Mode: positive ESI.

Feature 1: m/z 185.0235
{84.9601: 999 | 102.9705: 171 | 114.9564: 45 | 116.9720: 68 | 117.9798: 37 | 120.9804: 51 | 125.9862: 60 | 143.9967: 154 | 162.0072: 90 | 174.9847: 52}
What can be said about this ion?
Likely calcium adduct ion: CaC5H9N2O3+. RT 1.4 min.

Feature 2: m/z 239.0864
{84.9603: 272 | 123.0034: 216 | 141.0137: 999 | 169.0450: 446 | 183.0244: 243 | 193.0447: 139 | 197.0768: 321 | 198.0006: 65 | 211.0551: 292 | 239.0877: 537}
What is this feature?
Precursor loses C2H4 to 211.0551, C2H2O to 197.0768, C2H6O to 193.0447, C4H8 to 183.0244. Tentative formulas, best first: C9H20O3PS+ (73% of fragment height). RT 1.4 min.

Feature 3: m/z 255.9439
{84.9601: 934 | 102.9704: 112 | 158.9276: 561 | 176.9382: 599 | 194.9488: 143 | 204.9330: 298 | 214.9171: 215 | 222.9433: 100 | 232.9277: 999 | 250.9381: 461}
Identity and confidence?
Likely inorganic or metal-containing ion. RT 1.5 min.

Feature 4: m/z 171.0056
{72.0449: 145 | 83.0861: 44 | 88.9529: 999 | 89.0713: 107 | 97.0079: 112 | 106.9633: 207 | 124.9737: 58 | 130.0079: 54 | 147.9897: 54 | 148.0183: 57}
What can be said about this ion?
No confident match or formula. RT 1.5 min.

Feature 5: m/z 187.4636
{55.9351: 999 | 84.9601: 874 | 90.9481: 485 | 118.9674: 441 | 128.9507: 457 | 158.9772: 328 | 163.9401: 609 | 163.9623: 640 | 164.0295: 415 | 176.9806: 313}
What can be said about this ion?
Likely inorganic or metal-containing ion. RT 1.5 min.

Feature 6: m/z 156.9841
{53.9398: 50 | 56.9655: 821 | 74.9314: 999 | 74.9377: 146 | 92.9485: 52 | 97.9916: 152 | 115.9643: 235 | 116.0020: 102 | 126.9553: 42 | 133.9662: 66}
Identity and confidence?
Likely inorganic or metal-containing ion. RT 1.5 min.

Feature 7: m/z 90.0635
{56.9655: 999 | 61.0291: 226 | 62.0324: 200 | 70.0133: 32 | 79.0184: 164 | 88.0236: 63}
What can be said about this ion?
Precursor loses C2H4 to 62.0324. RT 1.5 min.

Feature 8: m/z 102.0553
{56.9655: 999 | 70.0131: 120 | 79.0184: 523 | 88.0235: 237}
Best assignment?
Tentative composition C4H8NO2+. The call may need more than this one scan. Some main peaks are unassigned, so the spectrum may be mixed. RT 1.5 min.

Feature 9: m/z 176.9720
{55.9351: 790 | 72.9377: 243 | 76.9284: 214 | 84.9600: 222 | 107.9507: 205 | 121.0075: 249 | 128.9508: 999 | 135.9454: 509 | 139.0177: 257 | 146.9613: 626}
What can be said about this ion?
Likely inorganic or metal-containing ion. RT 1.5 min.

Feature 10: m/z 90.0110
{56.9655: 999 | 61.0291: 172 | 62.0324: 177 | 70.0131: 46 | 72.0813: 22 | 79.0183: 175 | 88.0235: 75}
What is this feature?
No confident match or formula. RT 1.6 min.

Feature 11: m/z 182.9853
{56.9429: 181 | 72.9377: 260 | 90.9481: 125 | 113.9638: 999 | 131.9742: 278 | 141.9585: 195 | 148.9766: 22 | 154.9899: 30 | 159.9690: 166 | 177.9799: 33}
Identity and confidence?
Likely inorganic or metal-containing ion. RT 1.6 min.

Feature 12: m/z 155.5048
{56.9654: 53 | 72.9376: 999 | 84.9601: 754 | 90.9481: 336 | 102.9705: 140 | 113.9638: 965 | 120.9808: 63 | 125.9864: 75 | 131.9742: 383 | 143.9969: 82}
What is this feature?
Likely inorganic or metal-containing ion. RT 1.6 min.

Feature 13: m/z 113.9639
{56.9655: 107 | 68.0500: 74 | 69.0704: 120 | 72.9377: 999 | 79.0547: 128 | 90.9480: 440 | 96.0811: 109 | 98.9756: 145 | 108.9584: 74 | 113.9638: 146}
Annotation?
Likely iron adduct ion: FeC2H4NO+. RT 1.6 min.

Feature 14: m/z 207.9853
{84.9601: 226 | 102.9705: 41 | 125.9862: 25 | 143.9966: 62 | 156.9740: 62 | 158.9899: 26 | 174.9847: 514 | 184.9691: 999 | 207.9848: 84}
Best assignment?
Likely inorganic or metal-containing ion. RT 1.6 min.

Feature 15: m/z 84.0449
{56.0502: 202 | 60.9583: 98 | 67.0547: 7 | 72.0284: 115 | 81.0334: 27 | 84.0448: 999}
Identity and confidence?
Precursor loses CO to 56.0502. Tentative composition C4H6NO+. The call may need more than this one scan. RT 1.6 min.

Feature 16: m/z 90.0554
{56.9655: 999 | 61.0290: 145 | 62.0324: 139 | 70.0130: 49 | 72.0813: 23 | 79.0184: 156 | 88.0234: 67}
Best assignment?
Tentative composition C3H8NO2+. A better scan would help confirm this. Some main peaks are unassigned, so the spectrum may be mixed. RT 1.6 min.

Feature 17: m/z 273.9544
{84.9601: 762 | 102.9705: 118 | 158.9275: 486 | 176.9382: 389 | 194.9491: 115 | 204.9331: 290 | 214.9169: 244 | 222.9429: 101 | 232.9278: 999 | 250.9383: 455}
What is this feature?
Likely inorganic or metal-containing ion. RT 1.6 min.

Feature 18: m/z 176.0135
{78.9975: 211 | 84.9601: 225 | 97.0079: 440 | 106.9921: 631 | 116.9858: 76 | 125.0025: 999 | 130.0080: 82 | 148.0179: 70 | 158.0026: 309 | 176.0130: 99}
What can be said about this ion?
Likely calcium adduct ion: CaC6H6N3O+. RT 1.7 min.

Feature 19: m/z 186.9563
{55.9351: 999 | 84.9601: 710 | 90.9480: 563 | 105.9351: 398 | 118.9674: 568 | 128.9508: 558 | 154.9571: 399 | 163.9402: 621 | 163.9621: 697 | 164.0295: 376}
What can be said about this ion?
Likely inorganic or metal-containing ion. RT 1.7 min.

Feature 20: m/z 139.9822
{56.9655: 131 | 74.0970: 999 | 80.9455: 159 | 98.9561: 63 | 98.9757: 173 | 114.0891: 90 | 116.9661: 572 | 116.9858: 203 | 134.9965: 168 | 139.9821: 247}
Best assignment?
Likely inorganic or metal-containing ion. RT 1.7 min.

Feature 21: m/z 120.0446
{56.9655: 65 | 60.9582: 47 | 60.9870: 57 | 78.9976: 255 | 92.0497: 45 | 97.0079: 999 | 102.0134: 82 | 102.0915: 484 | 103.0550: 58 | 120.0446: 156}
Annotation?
Tentative composition C7H6NO+. The call may need more than this one scan. RT 1.7 min.

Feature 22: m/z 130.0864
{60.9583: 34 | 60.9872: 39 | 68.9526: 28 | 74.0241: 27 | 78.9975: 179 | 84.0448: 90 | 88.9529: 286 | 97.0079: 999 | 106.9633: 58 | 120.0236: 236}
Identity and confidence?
Tentative composition C6H12NO2+. Some main peaks are unassigned, so the spectrum may be mixed. RT 1.7 min.

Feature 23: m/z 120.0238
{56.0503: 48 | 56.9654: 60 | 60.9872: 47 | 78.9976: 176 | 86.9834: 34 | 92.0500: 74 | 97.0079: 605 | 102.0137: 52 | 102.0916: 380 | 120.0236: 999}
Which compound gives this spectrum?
Low-mass fragments fit 56.0503 C3H6N+. RT 1.7 min.

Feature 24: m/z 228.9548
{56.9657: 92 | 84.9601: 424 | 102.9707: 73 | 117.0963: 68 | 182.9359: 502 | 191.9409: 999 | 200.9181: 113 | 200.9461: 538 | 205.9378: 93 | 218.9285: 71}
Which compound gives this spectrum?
Likely inorganic or metal-containing ion. RT 1.7 min.

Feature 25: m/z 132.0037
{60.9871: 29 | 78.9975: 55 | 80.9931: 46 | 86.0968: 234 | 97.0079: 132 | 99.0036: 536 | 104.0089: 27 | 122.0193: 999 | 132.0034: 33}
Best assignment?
Likely magnesium adduct ion: MgC4H5O2Na+. RT 1.7 min.

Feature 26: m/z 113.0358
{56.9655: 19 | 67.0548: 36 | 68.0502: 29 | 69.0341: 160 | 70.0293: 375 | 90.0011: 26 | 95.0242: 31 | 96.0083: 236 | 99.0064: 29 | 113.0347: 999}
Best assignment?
Precursor loses NH3 to 96.0083, HNCO to 70.0293. [M+H]+ of C4H4N2O2; best candidate, uncertain: Uracil, O=c1cc[nH]c(=O)[nH]1. RT 1.8 min.
Candidates for C4H4N2O2 [M+H]+, with the chance of each: 52% Uracil, O=c1cc[nH]c(=O)[nH]1; 48% other

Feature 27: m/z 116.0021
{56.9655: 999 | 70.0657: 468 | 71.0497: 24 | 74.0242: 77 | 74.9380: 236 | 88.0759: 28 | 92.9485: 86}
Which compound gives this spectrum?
Not annotated. RT 1.8 min.

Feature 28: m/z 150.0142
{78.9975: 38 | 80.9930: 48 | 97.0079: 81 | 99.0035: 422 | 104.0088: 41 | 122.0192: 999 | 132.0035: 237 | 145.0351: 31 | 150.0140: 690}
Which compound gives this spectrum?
Precursor loses H2O to 132.0035, CO to 122.0192. RT 1.8 min.

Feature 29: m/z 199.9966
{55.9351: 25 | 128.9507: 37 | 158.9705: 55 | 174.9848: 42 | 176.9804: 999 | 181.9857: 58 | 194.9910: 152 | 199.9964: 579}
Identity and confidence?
Likely inorganic or metal-containing ion. RT 1.9 min.

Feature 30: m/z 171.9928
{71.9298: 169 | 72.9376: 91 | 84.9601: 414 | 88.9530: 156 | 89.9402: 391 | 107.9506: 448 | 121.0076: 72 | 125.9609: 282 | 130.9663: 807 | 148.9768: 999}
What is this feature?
Likely inorganic or metal-containing ion. RT 1.9 min.

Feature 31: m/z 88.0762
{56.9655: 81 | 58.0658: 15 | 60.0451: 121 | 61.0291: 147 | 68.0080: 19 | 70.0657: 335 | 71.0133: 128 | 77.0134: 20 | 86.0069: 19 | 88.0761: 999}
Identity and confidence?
Precursor loses H2O to 70.0657, C2H4 to 60.0451. C4H10NO+; most likely C4H9NO as [M+H]+. No structure assigned. RT 1.9 min.
Candidates for C4H9NO [M+H]+, with the chance of each: 5% 1-ethylaziridin-2-ol, CCN1CC1O; 4% 1-(ethylamino)ethenol, C=C(O)NCC; 4% 2-methylazetidin-2-ol, CC1(O)CCN1; 3% 2-aminobut-3-en-2-ol, C=CC(C)(N)O; 84% other

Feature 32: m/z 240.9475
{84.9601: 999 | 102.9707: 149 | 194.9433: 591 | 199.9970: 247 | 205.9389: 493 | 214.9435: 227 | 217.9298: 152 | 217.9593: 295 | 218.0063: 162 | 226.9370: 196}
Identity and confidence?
Likely inorganic or metal-containing ion. RT 1.9 min.

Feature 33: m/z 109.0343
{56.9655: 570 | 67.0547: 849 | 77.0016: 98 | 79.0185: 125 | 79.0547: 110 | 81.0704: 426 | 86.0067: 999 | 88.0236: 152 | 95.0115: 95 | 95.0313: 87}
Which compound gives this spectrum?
Unassigned. RT 1.9 min.

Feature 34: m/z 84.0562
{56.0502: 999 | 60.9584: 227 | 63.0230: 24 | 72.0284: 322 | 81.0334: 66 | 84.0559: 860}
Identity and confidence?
C3H6N3+; most likely C3H5N3 as [M+H]+. No structure assigned. RT 1.9 min.

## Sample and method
Acquired on: Q Exactive Plus
Preparation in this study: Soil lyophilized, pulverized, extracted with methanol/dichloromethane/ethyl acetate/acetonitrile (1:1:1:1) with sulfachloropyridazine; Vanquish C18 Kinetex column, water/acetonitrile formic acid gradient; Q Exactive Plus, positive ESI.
Sample metadata: extract: methanol/dichloromethane/ethyl acetate/acetonitrile 1:1:1:1; material: backyard soil; state: AL; setting: city: Hoover; method: C18 reverse phase, positive mode, Q Exactive Plus
Data set: Universtiy of Oklahoma USA soils 2019
Keywords: soil, citizen science
